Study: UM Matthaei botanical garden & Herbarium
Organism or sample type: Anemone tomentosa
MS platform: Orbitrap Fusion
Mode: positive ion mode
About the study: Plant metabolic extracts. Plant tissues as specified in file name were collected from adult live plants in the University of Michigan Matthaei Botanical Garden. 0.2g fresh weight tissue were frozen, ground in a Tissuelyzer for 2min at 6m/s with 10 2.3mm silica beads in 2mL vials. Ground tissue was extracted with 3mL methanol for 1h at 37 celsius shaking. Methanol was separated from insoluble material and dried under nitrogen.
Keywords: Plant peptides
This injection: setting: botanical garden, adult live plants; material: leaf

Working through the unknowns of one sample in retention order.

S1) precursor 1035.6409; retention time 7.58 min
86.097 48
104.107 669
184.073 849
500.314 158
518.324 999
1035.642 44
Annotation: Likely the lipid LPC 18:3 (C26H48NO7P, [2M+H]+). This ion alone may not settle the call.
Annotated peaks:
1035.642 = C52H97N2O14P2+ (precursor)
184.073 = C5H15NO4P+
104.107 = C5H14NO+
86.097 = C5H12N+

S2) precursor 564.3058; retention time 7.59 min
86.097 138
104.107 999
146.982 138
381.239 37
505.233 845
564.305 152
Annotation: A weak lead: LPC 20:5, C28H48NO7P, [M+Na]+.
Annotated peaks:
564.305 = C28H48NNaO7P+ (precursor)
505.233 = C25H39NaO7P+ (C3H9N lost)
146.982 = C2H5NaO4P+
104.107 = C5H14NO+
86.097 = C5H12N+

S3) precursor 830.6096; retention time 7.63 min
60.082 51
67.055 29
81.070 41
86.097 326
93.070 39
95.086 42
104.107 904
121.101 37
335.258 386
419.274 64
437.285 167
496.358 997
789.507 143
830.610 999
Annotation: Small ions: 104.107 C5H14NO+, 86.097 C5H12N+, 60.082 C3H10N+.

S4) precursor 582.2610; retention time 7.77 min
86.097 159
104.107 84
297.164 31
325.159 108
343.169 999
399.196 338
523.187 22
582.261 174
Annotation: Small ions: 104.107 C5H14NO+, 86.097 C5H12N+.

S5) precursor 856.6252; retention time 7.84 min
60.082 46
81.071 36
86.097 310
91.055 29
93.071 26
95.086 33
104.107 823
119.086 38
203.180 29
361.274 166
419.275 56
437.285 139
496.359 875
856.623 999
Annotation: Small ions: 104.107 C5H14NO+, 86.097 C5H12N+, 60.082 C3H10N+.

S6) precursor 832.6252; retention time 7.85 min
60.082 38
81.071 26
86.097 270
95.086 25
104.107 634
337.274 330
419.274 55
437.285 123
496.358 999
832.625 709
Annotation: Small ions: 104.107 C5H14NO+, 86.097 C5H12N+.

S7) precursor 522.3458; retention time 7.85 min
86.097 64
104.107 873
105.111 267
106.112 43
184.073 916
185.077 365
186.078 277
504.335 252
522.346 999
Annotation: Small ions: 104.107 C5H14NO+, 86.097 C5H12N+.

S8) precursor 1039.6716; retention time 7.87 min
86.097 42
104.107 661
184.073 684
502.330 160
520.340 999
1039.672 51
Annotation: Tentative composition C52H101N2O14P2+. Likely class: Glycerophospholipids.
Annotated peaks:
1039.672 = C52H101N2O14P2+ (precursor)
184.073 = C5H15NO4P+
104.107 = C5H14NO+
86.097 = C5H12N+

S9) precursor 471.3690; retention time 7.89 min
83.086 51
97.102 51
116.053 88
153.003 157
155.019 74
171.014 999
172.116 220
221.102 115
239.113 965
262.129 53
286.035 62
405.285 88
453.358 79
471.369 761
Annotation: Small ions: 97.102 C7H13+, 83.086 C6H11+.

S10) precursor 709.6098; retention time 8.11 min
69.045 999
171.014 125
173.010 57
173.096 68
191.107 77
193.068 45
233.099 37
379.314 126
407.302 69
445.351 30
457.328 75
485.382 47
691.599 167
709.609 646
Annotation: Small ions: 173.010 C6H5O6+, 69.045 C3H5N2+.

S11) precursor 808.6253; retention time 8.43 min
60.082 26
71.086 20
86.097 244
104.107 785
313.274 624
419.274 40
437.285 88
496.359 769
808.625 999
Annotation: Small ions: 104.107 C5H14NO+, 86.097 C5H12N+.

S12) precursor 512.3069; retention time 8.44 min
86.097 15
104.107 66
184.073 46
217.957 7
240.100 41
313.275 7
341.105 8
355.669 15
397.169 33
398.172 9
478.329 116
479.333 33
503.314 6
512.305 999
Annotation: Small ions: 104.107 C5H14NO+, 86.097 C5H12N+.
